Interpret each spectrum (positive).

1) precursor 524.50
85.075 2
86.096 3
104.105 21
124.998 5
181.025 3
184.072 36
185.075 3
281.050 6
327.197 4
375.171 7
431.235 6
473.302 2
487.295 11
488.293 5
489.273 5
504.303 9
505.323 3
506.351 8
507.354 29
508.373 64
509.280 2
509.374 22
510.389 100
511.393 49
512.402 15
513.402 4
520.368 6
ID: Likely siloxane background ion. This scan alone may not settle the call. Estimated probability 0.93. Retention 20.2 min.

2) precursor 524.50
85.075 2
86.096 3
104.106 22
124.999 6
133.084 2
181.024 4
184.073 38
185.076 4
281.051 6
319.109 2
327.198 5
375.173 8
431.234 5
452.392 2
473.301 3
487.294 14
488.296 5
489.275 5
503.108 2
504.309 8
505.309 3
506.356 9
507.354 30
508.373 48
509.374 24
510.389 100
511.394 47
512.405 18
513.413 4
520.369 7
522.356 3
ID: Likely siloxane background ion. This scan alone may not settle the call. Estimated probability 0.93. Retention 20.2 min.

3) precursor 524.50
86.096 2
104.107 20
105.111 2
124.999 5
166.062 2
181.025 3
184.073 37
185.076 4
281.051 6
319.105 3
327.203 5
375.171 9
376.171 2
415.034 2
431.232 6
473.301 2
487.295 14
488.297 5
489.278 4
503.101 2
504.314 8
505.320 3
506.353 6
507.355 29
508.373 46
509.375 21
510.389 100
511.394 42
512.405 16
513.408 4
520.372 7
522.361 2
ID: Likely siloxane background ion. This scan alone may not settle the call. Estimated probability 0.93. Retention 20.3 min.

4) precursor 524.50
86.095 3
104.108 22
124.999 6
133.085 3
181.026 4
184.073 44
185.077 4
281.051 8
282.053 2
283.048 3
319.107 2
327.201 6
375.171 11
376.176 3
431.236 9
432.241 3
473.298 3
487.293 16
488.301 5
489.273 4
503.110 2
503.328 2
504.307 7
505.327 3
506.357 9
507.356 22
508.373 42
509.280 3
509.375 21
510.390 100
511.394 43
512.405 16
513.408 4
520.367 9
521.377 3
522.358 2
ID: Likely siloxane background ion. This scan alone may not settle the call. Estimated probability 0.93. Retention 20.3 min.

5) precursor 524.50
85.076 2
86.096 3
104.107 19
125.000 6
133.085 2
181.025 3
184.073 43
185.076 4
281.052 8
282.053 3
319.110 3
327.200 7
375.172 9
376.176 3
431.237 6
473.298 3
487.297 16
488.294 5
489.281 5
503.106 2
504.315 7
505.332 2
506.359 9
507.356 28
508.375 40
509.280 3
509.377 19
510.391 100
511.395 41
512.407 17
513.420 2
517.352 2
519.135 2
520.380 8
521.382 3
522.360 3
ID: Likely siloxane background ion. This scan alone may not settle the call. Estimated probability 0.93. Retention 20.3 min.

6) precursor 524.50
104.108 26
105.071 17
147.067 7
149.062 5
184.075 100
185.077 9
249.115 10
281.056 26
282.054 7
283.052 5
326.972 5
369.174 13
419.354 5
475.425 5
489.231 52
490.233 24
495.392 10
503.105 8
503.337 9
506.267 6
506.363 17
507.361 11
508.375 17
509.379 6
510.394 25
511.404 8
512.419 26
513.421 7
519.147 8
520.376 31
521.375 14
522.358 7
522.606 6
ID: Likely siloxane background ion. This scan alone may not settle the call. Estimated probability 0.93. Retention 20.6 min.

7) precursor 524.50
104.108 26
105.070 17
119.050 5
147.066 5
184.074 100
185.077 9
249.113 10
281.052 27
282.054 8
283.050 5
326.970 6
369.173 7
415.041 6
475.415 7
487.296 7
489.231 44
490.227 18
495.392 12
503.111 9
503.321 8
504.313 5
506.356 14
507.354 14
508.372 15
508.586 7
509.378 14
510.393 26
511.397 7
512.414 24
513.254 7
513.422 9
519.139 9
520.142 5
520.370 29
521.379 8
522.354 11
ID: Likely siloxane background ion. This scan alone may not settle the call. Estimated probability 0.93. Retention 20.7 min.

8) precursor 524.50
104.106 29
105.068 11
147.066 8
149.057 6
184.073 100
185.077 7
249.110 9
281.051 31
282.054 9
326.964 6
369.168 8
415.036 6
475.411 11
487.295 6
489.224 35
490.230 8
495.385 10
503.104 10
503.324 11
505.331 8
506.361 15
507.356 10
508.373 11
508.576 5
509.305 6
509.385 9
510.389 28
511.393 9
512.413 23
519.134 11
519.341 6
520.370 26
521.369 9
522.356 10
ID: Likely siloxane background ion. This scan alone may not settle the call. Estimated probability 0.93. Retention 20.7 min.

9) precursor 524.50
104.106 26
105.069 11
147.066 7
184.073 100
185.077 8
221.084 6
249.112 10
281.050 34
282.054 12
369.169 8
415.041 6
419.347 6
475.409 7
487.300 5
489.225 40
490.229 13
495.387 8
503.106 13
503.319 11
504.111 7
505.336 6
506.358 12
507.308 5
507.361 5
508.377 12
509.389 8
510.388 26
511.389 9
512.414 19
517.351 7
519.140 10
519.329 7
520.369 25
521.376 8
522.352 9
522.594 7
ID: Likely siloxane background ion. This scan alone may not settle the call. Estimated probability 0.93. Retention 20.7 min.

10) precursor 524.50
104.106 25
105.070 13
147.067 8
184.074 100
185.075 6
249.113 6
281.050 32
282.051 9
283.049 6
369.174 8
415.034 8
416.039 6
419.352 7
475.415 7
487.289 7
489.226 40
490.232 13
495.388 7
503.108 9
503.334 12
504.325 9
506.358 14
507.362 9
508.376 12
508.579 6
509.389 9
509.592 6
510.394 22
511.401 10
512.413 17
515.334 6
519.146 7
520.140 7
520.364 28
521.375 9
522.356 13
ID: Likely siloxane background ion. This scan alone may not settle the call. Estimated probability 0.93. Retention 20.7 min.

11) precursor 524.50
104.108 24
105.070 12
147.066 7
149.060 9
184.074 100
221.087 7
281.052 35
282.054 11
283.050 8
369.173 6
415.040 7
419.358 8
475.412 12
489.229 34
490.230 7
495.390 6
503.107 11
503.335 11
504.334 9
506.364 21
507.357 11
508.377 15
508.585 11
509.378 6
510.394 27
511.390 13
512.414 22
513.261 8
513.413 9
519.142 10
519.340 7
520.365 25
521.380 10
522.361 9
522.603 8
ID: Likely siloxane background ion. This scan alone may not settle the call. Estimated probability 0.93. Retention 20.7 min.

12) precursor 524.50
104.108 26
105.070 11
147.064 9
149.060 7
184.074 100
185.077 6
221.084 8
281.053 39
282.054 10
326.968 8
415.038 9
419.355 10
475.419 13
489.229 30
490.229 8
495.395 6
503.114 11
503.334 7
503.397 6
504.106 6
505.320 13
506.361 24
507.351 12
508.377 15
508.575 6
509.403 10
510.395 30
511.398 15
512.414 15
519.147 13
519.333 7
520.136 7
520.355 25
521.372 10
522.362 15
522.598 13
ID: Likely siloxane background ion. This scan alone may not settle the call. Estimated probability 0.93. Retention 20.7 min.

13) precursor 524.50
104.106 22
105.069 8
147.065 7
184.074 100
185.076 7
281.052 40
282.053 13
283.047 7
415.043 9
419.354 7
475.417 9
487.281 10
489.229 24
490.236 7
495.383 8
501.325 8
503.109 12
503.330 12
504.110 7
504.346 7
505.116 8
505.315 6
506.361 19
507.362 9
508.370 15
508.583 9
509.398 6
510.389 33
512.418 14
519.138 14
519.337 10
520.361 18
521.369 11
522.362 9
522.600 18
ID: Likely siloxane background ion. This scan alone may not settle the call. Estimated probability 0.93. Retention 20.7 min.

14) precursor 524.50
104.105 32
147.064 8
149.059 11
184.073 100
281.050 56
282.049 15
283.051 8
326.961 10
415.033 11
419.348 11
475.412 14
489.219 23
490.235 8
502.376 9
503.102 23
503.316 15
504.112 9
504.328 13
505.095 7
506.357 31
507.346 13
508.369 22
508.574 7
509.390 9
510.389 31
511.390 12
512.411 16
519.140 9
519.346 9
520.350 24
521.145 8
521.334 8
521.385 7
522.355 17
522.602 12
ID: Likely siloxane background ion. This scan alone may not settle the call. Estimated probability 0.93. Retention 20.8 min.

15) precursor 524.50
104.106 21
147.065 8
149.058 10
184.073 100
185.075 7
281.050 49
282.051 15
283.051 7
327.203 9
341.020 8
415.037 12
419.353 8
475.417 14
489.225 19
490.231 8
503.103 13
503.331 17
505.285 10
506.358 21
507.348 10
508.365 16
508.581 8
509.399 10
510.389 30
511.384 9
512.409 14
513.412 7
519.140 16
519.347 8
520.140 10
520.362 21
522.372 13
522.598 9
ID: Likely siloxane background ion. This scan alone may not settle the call. Estimated probability 0.93. Retention 20.8 min.

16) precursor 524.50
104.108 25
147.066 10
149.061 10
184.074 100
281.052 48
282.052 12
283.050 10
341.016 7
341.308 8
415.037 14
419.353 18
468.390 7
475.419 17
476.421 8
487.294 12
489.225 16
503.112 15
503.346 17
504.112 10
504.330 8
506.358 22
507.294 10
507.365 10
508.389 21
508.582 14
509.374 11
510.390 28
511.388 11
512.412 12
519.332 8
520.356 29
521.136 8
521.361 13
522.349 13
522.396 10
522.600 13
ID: Likely siloxane background ion. This scan alone may not settle the call. Estimated probability 0.93. Retention 20.8 min.

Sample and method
Organism or sample type: Homo sapiens
Mass spectrometer: TripleTOF 5600+
Sample metadata: method: SWATH positive mode; clinical group: NASH without carcinoma; material: serum
Data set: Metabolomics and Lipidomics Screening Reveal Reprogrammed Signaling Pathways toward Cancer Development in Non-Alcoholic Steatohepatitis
Tags: NASH, HCC, Cancer, Metabolomics
